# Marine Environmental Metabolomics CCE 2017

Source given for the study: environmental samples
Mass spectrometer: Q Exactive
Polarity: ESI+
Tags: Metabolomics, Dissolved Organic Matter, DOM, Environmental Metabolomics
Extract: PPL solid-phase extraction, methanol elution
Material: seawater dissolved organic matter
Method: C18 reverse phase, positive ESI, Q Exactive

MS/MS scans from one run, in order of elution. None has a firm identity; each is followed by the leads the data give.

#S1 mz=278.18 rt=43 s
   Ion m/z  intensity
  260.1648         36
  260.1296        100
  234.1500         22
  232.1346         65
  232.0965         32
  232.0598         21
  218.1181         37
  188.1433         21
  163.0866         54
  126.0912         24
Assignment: No confident formula. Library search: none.

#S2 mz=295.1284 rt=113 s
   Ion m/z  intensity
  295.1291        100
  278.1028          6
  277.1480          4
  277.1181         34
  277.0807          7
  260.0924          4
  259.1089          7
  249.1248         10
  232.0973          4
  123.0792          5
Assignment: No confident formula. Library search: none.

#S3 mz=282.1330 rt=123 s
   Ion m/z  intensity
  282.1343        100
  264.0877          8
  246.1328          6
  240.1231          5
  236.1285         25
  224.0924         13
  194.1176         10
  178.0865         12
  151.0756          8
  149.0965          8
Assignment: By mass alone: 151.0756 C9H11O2+, 149.0965 C10H13O+. No confident formula. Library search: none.

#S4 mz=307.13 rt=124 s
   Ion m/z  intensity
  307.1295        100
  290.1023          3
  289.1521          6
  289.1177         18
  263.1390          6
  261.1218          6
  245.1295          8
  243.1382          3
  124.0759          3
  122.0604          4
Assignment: By mass alone: 124.0759 C7H10NO+, 122.0604 C7H8NO+. No confident formula. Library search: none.

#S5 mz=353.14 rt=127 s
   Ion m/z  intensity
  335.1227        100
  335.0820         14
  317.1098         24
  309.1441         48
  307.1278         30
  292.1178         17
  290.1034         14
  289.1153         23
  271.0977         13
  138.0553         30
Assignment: Likely metal adduct ion.

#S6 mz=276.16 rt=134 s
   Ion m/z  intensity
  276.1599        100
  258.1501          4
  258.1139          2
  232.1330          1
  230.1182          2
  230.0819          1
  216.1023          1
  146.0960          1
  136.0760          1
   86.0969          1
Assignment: By mass alone: 136.0760 C8H10NO+, 86.0969 C5H12N+. No confident formula. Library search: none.

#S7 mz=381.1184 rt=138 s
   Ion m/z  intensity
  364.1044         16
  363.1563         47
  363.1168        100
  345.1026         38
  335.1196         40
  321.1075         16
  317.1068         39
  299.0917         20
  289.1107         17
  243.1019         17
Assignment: No confident formula. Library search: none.

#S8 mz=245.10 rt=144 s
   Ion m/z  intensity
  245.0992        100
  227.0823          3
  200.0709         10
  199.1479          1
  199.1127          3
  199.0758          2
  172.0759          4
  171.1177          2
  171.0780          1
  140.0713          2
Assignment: No confident formula. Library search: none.
